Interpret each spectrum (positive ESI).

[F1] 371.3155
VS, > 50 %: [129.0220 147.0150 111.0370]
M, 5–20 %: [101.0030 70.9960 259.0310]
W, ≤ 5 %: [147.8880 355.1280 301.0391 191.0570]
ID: Ion formula C22H43O4+; adduct and structure open. This scan alone may not settle the call. Much of the strong signal is not assigned to this ion. Elutes at 628 s.

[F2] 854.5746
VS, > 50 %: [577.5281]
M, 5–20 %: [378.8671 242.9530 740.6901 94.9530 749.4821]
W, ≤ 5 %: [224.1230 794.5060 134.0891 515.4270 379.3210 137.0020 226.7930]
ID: Best ion formula, uncertain: C43H85NO13P+. This ion alone may not settle the call. Elutes at 632 s.

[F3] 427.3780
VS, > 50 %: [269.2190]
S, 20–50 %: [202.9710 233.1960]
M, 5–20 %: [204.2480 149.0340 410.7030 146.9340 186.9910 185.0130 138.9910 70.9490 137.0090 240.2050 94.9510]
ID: Best ion formula, uncertain: C26H51O4+. This scan alone may not settle the call. Elutes at 633 s.

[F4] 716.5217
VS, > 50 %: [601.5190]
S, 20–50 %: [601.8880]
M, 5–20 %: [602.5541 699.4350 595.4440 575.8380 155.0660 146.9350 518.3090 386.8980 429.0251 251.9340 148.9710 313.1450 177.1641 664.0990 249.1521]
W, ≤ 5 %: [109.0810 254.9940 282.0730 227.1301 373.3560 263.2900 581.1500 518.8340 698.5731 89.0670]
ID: Best ion formula, uncertain: C39H75NO8P+. Class: Glycerophospholipids. Elutes at 634 s.
Fragment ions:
177.1641 C13H21+
282.0730 C9H17NO7P+

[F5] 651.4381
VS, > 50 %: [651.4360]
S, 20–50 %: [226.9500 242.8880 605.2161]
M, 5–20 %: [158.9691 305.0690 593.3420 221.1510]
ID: Best ion formula, uncertain: C39H64KO5+. This ion alone may not settle the call. Elutes at 636 s.

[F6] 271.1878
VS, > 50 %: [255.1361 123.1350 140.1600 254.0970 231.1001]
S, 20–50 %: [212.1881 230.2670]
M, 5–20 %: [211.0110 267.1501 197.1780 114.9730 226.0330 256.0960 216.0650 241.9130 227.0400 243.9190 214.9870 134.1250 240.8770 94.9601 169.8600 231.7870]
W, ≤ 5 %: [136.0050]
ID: Ion formula C13H28NaO4+; adduct and structure open. This ion alone may not settle the call. Much of the strong signal is not assigned to this ion. Elutes at 637 s.

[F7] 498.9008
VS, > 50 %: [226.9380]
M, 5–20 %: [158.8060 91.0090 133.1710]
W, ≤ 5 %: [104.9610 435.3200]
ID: Likely inorganic or metal-containing ion. Elutes at 650 s.

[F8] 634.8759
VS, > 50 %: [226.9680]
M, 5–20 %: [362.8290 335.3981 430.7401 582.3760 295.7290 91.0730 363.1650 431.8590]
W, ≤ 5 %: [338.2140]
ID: Likely inorganic or metal-containing ion. Elutes at 655 s.

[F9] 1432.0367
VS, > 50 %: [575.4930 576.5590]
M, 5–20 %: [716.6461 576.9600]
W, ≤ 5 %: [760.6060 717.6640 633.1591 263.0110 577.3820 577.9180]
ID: Best ion formula, uncertain: C78H149N2O16P2+. This ion alone may not settle the call. Much of the strong signal is not assigned to this ion. Elutes at 677 s.

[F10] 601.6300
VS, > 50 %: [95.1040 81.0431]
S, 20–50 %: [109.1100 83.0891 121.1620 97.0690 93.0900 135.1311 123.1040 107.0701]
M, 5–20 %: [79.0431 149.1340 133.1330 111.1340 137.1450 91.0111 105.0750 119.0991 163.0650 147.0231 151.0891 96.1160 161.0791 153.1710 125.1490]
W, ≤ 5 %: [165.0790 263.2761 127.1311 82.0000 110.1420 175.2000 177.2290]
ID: Low-mass fragments fit 133.1330 C6H17N2O+, 107.0701 C4H11O3+. Elutes at 678 s.

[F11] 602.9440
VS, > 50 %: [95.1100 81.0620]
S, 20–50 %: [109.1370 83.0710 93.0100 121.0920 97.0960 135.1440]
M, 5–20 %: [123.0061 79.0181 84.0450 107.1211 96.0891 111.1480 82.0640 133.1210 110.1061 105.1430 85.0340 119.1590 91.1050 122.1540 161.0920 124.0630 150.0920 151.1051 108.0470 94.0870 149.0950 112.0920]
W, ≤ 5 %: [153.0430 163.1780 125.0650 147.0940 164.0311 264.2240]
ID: Low-mass fragments fit 161.0920 C6H13N2O3+, 79.0181 C5H3O+. Elutes at 678 s.

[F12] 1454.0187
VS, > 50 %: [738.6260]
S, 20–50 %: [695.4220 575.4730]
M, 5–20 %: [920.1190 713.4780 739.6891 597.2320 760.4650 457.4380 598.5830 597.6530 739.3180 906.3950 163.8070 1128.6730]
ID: Ion formula C78H148N2NaO16P2+; adduct and structure open. This ion alone may not settle the call. Much of the strong signal is not assigned to this ion. Elutes at 678 s.

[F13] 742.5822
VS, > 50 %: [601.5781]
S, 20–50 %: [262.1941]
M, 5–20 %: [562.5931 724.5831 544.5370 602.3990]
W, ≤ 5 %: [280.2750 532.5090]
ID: Best ion formula, uncertain: C42H80NO9+. This scan alone may not settle the call. Elutes at 681 s.
Fragment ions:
601.5781 C40H75NO2+•

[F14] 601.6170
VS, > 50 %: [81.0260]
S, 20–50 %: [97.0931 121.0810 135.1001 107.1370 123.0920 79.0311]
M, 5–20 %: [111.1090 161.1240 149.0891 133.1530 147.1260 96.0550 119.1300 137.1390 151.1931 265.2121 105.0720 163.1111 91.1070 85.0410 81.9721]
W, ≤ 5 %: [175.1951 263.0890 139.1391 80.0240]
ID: Low-mass fragments fit 163.1111 C11H15O+, 96.0550 C4H6N3+. Elutes at 681 s.

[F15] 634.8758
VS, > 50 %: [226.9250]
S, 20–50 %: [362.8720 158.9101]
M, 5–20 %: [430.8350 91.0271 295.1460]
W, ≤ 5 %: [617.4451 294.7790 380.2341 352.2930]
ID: Likely inorganic or metal-containing ion. Elutes at 686 s.

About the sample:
Organism or sample type: Komagataella phaffii
Mass spectrometer: Orbitrap ID-X
Material: yeast cells
Method: reverse phase, positive mode, MSn (MS3) on Orbitrap ID-X
Project: Komagataella phaffii lipids RP IDX
MassIVE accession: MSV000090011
